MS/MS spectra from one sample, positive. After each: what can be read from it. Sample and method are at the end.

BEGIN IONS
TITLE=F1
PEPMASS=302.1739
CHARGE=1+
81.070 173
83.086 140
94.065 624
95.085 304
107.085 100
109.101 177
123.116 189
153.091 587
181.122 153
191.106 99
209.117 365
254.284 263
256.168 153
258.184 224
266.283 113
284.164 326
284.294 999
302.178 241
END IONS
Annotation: By mass alone: 123.116 C9H15+, 109.101 C8H13+, 107.085 C8H11+, 95.085 C7H11+, 94.065 C6H8N+, 83.086 C6H11+, 81.070 C6H9+. Formula: undetermined. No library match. Eluted at 605 s.

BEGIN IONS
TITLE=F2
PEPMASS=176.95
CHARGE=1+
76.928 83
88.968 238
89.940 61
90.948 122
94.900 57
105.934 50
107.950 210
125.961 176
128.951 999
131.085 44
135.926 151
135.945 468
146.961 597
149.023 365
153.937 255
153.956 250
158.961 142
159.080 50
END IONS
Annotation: Reads as inorganic or metal-containing ion. Estimated probability 0.80. Eluted at 807 s.

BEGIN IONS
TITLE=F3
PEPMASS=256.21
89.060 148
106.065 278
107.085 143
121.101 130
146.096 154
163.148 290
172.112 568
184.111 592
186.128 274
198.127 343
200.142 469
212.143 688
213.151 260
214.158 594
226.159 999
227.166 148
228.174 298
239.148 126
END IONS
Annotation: Formula: undetermined. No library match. Eluted at 700 s.

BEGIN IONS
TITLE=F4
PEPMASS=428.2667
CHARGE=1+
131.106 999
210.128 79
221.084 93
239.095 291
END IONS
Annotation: By mass alone: 131.106 C7H15O2+. Formula: undetermined. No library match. Eluted at 703 s.

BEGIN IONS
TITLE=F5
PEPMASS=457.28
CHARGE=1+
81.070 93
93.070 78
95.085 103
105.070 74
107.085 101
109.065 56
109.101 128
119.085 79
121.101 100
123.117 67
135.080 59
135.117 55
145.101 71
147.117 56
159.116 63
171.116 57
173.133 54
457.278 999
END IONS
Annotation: By mass alone: 171.116 C13H15+, 159.116 C12H15+, 147.117 C11H15+, 135.117 C10H15+, 135.080 C9H11O+, 123.117 C9H15+, 121.101 C9H13+, 119.085 C9H11+, 109.101 C8H13+, 109.065 C7H9O+, 107.085 C8H11+, 105.070 C8H9+, 95.085 C7H11+, 93.070 C7H9+, 81.070 C6H9+. Formula: undetermined. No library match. Eluted at 619 s.

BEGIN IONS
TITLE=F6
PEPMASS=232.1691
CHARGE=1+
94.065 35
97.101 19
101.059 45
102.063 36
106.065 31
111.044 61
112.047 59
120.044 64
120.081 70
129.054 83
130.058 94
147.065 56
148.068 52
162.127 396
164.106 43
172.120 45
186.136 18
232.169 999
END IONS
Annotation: By mass alone: 164.106 C10H14NO+, 162.127 C11H16N+, 120.081 C8H10N+, 106.065 C7H8N+, 94.065 C6H8N+. Formula: undetermined. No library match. Eluted at 585 s.

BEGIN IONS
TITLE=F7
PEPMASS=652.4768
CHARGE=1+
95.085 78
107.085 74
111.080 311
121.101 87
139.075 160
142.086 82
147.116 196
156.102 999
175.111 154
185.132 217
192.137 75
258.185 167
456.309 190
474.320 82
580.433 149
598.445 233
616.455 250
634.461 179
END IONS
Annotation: By mass alone: 156.102 C8H14NO2+, 147.116 C11H15+, 142.086 C7H12NO2+, 139.075 C8H11O2+, 121.101 C9H13+, 111.080 C7H11O+, 107.085 C8H11+, 95.085 C7H11+. Formula: undetermined. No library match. Eluted at 689 s.

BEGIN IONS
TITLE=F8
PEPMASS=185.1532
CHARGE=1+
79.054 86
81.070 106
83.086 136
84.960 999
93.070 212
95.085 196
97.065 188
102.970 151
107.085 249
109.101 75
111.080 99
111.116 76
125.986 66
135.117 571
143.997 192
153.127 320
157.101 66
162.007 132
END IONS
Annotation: By mass alone: 153.127 C10H17O+, 111.116 C8H15+, 111.080 C7H11O+, 109.101 C8H13+, 97.065 C6H9O+, 95.085 C7H11+, 83.086 C6H11+, 81.070 C6H9+. Formula: undetermined. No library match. Eluted at 521 s.

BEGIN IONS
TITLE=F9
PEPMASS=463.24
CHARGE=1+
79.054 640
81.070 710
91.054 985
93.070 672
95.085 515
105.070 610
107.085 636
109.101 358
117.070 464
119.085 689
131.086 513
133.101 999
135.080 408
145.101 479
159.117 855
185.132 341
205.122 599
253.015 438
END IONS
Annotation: By mass alone: 159.117 C12H15+, 135.080 C9H11O+, 133.101 C10H13+, 131.086 C10H11+, 119.085 C9H11+, 117.070 C9H9+, 109.101 C8H13+, 107.085 C8H11+, 105.070 C8H9+, 95.085 C7H11+, 93.070 C7H9+, 91.054 C7H7+, 81.070 C6H9+, 79.054 C6H7+. Formula: undetermined. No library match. Eluted at 512 s.

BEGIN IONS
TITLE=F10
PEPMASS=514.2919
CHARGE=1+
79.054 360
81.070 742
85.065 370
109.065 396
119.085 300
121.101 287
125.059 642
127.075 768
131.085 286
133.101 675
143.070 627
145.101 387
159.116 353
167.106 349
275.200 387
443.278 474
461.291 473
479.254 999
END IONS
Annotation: By mass alone: 159.116 C12H15+, 143.070 C7H11O3+, 133.101 C10H13+, 131.085 C10H11+, 127.075 C7H11O2+, 125.059 C7H9O2+, 121.101 C9H13+, 119.085 C9H11+, 109.065 C7H9O+, 85.065 C5H9O+, 81.070 C6H9+, 79.054 C6H7+. Formula: undetermined. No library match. Eluted at 628 s.

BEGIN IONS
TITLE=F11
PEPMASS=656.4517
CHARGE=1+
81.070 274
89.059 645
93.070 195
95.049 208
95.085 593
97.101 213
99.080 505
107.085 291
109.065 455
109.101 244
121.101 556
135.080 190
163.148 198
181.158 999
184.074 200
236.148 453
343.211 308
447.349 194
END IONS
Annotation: By mass alone: 163.148 C12H19+, 135.080 C9H11O+, 121.101 C9H13+, 109.101 C8H13+, 109.065 C7H9O+, 107.085 C8H11+, 99.080 C6H11O+, 97.101 C7H13+, 95.085 C7H11+, 95.049 C6H7O+, 93.070 C7H9+, 89.059 C4H9O2+, 81.070 C6H9+. Formula: undetermined. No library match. Eluted at 587 s.

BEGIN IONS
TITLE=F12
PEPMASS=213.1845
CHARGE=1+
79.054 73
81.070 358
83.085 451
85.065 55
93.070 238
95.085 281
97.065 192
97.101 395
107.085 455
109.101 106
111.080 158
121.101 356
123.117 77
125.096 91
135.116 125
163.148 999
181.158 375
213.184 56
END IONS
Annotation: By mass alone: 125.096 C8H13O+, 123.117 C9H15+, 111.080 C7H11O+, 109.101 C8H13+, 97.101 C7H13+, 97.065 C6H9O+, 95.085 C7H11+, 85.065 C5H9O+, 83.085 C6H11+, 81.070 C6H9+. Formula: undetermined. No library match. Eluted at 600 s.

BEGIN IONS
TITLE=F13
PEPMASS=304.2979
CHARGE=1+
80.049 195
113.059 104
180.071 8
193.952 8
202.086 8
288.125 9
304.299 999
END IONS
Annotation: By mass alone: 80.049 C5H6N+. Formula: undetermined. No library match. Eluted at 719 s.

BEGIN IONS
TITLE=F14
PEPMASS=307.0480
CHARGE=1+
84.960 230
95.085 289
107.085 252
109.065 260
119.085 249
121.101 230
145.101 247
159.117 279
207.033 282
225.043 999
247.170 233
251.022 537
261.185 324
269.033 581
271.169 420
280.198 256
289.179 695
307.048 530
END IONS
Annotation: By mass alone: 121.101 C9H13+, 119.085 C9H11+, 109.065 C7H9O+, 107.085 C8H11+, 95.085 C7H11+. Formula: undetermined. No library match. Eluted at 533 s.
